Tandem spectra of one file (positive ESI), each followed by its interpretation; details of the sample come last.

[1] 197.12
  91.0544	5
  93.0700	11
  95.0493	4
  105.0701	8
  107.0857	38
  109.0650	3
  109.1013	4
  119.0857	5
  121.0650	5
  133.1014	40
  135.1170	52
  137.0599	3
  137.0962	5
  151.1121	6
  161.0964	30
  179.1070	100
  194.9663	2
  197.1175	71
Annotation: No formula scored well. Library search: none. Observed at 4.5 min.

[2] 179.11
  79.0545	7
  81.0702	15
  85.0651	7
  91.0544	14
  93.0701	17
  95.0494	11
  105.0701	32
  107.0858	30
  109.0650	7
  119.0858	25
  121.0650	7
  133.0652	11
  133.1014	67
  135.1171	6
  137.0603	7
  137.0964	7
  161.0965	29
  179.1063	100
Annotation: No formula scored well. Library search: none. Observed at 4.5 min.

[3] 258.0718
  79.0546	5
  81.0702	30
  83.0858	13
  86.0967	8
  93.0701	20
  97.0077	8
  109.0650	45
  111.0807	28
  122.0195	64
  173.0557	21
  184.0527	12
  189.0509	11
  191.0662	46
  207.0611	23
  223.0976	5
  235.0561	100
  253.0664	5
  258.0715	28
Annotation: Low-mass fragments fit 173.0557 C6H9N2O4+. No formula scored well. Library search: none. Observed at 4.5 min.

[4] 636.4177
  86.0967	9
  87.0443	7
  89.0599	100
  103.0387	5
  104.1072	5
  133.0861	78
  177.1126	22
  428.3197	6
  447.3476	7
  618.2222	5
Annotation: Low-mass fragments fit 133.0861 C6H13O3+, 104.1072 C5H14NO+, 103.0387 C4H7O3+, 89.0599 C4H9O2+, 87.0443 C4H7O2+, 86.0967 C5H12N+. Often a marker: 133.0861 (polyethylene glycol unit), 89.0599 (polyethylene glycol unit); isomers are possible. No formula scored well. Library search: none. Observed at 4.6 min.

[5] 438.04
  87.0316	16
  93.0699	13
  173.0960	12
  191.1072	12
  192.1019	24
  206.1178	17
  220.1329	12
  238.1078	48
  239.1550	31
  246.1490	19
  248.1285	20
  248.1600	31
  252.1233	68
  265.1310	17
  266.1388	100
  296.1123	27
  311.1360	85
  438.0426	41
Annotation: Low-mass fragments fit 93.0699 C7H9+. No formula scored well. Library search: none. Observed at 4.6 min.

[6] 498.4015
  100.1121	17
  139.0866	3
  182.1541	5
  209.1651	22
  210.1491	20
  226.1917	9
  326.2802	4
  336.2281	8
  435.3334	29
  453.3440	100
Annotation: Low-mass fragments fit 100.1121 C6H14N+. No formula scored well. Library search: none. Observed at 4.6 min.

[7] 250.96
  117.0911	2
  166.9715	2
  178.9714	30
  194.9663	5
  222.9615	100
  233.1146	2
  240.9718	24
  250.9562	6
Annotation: Reads as inorganic or metal-containing ion. Observed at 4.7 min.

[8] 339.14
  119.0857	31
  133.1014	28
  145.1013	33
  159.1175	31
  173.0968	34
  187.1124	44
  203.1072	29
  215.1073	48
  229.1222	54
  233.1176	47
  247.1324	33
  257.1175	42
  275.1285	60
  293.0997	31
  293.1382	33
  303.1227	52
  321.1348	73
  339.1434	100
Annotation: Likely calcium adduct ion: CaC17H28O2Cl+. Observed at 4.7 min.

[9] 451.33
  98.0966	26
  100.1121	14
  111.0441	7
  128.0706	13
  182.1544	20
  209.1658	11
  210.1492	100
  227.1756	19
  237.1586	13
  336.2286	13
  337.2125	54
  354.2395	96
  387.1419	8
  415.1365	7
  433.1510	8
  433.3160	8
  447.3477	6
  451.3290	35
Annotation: Low-mass fragments fit 100.1121 C6H14N+, 98.0966 C6H12N+. No formula scored well. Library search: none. Observed at 4.7 min.

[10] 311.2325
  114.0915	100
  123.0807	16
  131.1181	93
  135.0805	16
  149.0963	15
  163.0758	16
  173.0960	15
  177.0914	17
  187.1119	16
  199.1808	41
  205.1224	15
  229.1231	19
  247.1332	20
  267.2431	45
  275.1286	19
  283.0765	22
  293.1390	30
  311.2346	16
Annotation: Low-mass fragments fit 149.0963 C10H13O+, 131.1181 C6H15N2O+, 123.0807 C8H11O+, 114.0915 C6H12NO+. No formula scored well. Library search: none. Observed at 4.7 min.

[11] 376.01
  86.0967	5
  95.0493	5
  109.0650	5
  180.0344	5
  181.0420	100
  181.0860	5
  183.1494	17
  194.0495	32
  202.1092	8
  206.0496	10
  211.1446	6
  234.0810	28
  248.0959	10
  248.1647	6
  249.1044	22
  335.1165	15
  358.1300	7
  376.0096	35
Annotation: Low-mass fragments fit 109.0650 C7H9O+, 86.0967 C5H12N+. No formula scored well. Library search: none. Observed at 4.7 min.

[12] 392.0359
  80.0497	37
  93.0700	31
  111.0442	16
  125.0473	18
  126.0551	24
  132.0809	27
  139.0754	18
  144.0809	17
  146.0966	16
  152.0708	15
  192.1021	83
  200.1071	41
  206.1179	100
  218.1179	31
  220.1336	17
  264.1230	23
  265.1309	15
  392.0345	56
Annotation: Low-mass fragments fit 152.0708 C8H10NO2+, 146.0966 C10H12N+, 144.0809 C10H10N+, 132.0809 C9H10N+, 126.0551 C6H8NO2+, 111.0442 C6H7O2+, 93.0700 C7H9+, 80.0497 C5H6N+. No formula scored well. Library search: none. Observed at 4.7 min.

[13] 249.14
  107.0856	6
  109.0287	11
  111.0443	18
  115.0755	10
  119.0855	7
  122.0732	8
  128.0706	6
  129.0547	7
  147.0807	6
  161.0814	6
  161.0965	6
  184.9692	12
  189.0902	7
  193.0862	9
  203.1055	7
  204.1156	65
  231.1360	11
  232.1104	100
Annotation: Low-mass fragments fit 119.0855 C9H11+, 107.0856 C8H11+. No formula scored well. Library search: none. Observed at 4.8 min.

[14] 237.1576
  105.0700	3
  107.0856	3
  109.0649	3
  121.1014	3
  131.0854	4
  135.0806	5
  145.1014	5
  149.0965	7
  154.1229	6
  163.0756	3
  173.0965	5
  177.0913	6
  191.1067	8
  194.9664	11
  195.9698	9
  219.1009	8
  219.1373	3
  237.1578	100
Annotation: Low-mass fragments fit 154.1229 C9H16NO+. No formula scored well. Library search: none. Observed at 4.8 min.

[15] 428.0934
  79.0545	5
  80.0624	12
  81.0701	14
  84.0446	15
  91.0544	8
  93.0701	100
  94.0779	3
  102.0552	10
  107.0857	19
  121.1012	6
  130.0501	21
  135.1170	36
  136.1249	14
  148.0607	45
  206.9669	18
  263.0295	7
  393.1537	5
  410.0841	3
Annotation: Low-mass fragments fit 135.1170 C10H15+, 130.0501 C5H8NO3+, 121.1012 C9H13+, 107.0857 C8H11+, 102.0552 C4H8NO2+, 93.0701 C7H9+, 91.0544 C7H7+, 84.0446 C4H6NO+, 81.0701 C6H9+. Often a marker: 84.0446 (glutamate or glutamine fragment); isomers are possible. No formula scored well. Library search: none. Observed at 4.8 min.

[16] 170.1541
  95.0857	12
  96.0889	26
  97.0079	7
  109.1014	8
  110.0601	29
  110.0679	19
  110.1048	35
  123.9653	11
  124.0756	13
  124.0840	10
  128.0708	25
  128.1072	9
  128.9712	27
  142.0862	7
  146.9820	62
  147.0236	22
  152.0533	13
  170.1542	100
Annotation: Low-mass fragments fit 128.1072 C7H14NO+, 109.1014 C8H13+, 95.0857 C7H11+. No formula scored well. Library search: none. Observed at 4.8 min.

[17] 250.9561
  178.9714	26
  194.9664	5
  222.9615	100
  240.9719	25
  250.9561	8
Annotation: Reads as inorganic or metal-containing ion. Observed at 4.8 min.

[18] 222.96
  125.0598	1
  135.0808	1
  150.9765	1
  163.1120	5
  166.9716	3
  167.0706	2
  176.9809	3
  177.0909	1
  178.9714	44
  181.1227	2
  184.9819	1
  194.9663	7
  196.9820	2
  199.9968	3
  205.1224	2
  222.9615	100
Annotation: Reads as inorganic or metal-containing ion. Observed at 4.8 min.

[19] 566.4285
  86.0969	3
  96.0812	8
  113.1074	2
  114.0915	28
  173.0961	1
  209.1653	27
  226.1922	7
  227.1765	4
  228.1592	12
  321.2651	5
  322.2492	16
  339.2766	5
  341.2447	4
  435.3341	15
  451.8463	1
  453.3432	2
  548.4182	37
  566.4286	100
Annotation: Low-mass fragments fit 114.0915 C6H12NO+, 113.1074 C6H13N2+, 96.0812 C6H10N+, 86.0969 C5H12N+. No formula scored well. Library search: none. Observed at 4.8 min.

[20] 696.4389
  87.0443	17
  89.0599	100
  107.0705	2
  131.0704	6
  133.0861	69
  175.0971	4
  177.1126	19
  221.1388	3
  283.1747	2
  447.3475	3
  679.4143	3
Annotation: Low-mass fragments fit 133.0861 C6H13O3+, 131.0704 C6H11O3+, 89.0599 C4H9O2+, 87.0443 C4H7O2+. Often a marker: 133.0861 (polyethylene glycol unit), 89.0599 (polyethylene glycol unit); isomers are possible. No formula scored well. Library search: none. Observed at 4.9 min.

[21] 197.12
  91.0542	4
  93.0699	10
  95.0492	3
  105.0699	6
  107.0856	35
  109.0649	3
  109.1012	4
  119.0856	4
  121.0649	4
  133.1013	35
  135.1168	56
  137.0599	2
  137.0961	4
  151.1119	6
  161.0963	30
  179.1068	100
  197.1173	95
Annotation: No formula scored well. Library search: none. Observed at 4.9 min.

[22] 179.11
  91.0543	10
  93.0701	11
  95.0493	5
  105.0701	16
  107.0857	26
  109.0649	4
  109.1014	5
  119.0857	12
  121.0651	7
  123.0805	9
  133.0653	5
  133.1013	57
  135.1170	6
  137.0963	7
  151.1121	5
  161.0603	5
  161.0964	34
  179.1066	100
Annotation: No formula scored well. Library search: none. Observed at 4.9 min.

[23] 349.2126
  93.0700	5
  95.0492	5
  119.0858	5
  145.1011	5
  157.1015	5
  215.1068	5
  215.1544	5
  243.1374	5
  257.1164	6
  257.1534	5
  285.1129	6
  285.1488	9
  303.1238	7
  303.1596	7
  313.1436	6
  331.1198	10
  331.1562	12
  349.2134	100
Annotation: Likely calcium adduct ion: CaC13H33N4O4+. Observed at 4.9 min.

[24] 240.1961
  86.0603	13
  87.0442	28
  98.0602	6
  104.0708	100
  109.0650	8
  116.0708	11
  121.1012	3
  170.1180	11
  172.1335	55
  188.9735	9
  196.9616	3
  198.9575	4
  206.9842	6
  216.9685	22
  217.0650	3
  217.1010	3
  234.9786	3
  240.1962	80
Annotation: Low-mass fragments fit 172.1335 C9H18NO2+, 170.1180 C9H16NO2+, 116.0708 C5H10NO2+, 109.0650 C7H9O+, 104.0708 C4H10NO2+, 98.0602 C5H8NO+, 87.0442 C4H7O2+, 86.0603 C4H8NO+. No formula scored well. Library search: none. Observed at 4.9 min.

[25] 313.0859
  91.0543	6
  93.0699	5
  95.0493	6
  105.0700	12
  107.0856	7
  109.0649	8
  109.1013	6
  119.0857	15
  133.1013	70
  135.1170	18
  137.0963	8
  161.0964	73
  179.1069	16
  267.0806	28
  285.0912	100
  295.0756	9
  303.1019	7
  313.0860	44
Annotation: Low-mass fragments fit 137.0963 C9H13O+, 135.1170 C10H15+, 133.1013 C10H13+, 119.0857 C9H11+, 109.1013 C8H13+, 109.0649 C7H9O+, 107.0856 C8H11+, 105.0700 C8H9+, 95.0493 C6H7O+, 93.0699 C7H9+, 91.0543 C7H7+. No formula scored well. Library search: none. Observed at 4.9 min.

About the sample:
Species named by the depositors: Pseudonitzschia
Mass spectrometer: Q-Exactive
Setting: coastal seawater site
Material: coastal seawater dissolved organic matter
Extract: unfiltered
Study: Pseudonitzschia Metabolomes
MassIVE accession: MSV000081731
